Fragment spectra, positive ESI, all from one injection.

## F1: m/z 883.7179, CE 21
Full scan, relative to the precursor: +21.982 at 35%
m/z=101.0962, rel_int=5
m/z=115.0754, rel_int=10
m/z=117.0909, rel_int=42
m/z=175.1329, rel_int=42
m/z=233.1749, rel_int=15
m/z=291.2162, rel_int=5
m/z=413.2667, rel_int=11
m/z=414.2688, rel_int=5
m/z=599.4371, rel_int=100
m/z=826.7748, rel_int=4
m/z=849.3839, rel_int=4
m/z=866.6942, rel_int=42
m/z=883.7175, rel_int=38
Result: No formula scored well. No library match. tR 5.8 min.

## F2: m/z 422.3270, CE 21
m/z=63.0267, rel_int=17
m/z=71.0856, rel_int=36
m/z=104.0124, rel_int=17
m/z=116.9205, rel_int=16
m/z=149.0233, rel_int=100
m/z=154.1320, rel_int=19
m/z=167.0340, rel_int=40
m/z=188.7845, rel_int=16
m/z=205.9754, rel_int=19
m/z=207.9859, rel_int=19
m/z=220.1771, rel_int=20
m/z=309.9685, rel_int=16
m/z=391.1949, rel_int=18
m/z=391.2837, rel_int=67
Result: Ion formula C25H44NO4+; adduct and structure open. This scan alone may not settle the call. tR 5.7 min.
Annotated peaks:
- 71.0856 = C5H11+
- 149.0233 = C8H5O3+
- 167.0340 = C8H7O4+
- 391.2837 = C24H39O4+ (CH5N lost)

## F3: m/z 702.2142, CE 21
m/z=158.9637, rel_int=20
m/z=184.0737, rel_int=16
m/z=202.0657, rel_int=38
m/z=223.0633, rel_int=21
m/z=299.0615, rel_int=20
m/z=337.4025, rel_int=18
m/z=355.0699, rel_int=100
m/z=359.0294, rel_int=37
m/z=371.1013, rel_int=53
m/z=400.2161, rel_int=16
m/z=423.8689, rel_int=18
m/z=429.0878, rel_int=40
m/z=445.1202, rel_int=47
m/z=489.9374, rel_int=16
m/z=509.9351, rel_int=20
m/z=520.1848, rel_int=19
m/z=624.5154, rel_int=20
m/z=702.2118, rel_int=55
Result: Likely siloxane background ion. This scan alone may not settle the call. tR 5.7 min.

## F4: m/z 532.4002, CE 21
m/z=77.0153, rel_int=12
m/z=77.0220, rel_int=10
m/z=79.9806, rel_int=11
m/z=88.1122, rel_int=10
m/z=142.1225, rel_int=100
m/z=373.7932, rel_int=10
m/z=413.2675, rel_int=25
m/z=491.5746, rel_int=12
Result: Ranked ion formulas (unconfirmed): C32H54NO5+ 0.25. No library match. tR 5.7 min.

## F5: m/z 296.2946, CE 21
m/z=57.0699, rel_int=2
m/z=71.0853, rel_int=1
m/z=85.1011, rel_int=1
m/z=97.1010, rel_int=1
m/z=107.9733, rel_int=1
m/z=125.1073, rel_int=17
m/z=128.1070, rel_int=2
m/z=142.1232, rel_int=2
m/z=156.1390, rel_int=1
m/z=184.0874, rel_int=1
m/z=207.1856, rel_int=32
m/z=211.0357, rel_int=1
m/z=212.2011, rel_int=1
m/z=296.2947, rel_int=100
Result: No formula scored well. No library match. tR 5.7 min.

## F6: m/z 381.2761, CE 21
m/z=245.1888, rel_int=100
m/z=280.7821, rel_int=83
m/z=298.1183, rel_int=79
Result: Ion formula probably C21H42KO3+. Another ion of the same compound would help confirm this. tR 5.7 min.

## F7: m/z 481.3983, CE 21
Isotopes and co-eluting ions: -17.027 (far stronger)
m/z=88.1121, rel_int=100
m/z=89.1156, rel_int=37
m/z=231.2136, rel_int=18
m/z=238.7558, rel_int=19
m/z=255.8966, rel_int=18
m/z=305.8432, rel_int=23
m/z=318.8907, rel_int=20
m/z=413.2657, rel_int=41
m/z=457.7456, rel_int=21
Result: Ion formula probably C28H53N2O4+. Another ion of the same compound would help confirm this. Much of the strong signal is not assigned to this ion. tR 5.7 min.

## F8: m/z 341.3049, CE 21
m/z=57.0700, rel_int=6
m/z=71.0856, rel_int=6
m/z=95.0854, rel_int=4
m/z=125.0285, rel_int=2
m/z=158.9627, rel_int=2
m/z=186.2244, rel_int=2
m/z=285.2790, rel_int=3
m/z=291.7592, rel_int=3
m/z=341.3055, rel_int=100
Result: Ion formula C21H41O3+; adduct and structure open. tR 5.7 min.
Annotated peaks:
- 57.0700 = C4H9+
- 71.0856 = C5H11+
- 95.0854 = C7H11+
- 285.2790 = C18H37O2+ (C3H4O lost)
- 341.3055 = C21H41O3+ (precursor)

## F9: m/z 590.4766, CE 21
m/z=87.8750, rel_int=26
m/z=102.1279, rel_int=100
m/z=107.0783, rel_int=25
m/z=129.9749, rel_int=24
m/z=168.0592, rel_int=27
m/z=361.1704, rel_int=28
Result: Ranked ion formulas (unconfirmed): C36H64NO5+ 0.10. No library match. tR 5.8 min.

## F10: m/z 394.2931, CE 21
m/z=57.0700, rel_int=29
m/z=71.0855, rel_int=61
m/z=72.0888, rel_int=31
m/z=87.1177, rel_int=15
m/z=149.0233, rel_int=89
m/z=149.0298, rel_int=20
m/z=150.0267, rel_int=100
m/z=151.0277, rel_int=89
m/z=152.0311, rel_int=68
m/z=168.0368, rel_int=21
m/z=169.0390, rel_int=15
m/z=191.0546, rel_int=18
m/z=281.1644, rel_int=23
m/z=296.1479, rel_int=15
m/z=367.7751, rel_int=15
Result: No formula scored well. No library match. tR 5.7 min.

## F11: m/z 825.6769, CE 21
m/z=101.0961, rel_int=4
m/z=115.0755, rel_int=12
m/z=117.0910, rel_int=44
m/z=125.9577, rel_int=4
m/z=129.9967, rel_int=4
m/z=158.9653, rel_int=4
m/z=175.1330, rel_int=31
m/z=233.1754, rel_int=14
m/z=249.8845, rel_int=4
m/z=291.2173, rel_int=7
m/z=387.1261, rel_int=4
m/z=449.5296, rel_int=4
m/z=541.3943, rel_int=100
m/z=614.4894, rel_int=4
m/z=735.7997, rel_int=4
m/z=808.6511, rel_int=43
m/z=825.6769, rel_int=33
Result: Neutral losses: NH3 to 808.6511. No formula scored well. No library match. tR 5.7 min.

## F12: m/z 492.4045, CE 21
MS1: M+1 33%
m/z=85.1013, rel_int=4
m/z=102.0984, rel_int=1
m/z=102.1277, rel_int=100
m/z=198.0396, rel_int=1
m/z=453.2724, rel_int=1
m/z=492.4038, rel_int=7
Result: Ion formula probably C30H54NO4+. tR 5.8 min.
Annotated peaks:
- 85.1013 = C6H13+
- 102.1277 = C6H16N+
- 492.4038 = C30H54NO4+ (precursor)

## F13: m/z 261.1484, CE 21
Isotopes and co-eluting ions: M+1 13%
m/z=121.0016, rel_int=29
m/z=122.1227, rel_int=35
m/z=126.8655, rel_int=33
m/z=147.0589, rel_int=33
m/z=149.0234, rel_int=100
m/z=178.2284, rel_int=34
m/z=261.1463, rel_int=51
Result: Ion formula probably C16H21O3+. tR 5.7 min.

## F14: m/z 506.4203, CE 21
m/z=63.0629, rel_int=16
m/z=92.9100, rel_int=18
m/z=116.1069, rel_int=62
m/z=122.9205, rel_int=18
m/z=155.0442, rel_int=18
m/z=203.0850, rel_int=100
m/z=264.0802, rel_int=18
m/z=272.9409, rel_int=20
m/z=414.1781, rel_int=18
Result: Ion formula probably C31H56NO4+. tR 5.7 min.

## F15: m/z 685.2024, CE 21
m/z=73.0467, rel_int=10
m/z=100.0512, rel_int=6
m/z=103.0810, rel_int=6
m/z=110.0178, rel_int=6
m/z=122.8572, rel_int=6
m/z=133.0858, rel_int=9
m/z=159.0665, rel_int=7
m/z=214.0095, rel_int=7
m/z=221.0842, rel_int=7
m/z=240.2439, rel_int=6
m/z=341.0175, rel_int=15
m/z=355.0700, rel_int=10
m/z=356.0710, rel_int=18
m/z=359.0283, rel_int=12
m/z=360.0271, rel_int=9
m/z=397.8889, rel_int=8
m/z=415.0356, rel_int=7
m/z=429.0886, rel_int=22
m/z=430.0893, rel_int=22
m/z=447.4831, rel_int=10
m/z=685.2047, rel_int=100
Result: Likely siloxane background ion. This scan alone may not settle the call. tR 5.8 min.

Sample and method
Species: Homo sapiens; human cytomegalovirus
Instrument: Thermo Orbitrap Exploris 240
Study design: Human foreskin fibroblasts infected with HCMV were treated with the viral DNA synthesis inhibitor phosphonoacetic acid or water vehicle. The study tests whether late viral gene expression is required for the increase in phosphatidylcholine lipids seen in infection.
Time: 72 hours post infection
Strain: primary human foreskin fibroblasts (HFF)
Dose: 100 ug/mL
Material: cultured primary fibroblast cells
Treatment: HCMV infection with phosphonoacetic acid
Method: positive mode, reversed phase C18
Project: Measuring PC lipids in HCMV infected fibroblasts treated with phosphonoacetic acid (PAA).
